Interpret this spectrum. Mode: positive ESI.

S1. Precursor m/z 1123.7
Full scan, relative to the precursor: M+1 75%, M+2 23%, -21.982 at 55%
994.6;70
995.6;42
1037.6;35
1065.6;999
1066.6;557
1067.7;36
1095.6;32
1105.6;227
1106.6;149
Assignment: Best ion formula, uncertain: C60H92N8NaO11+. This spectrum alone may not be enough to confirm it. RT 710 s. Energy setting: 35.

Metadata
MS platform: LTQ-FT (Thermo Fisher Scientific)
Run details: blank or medium control
Data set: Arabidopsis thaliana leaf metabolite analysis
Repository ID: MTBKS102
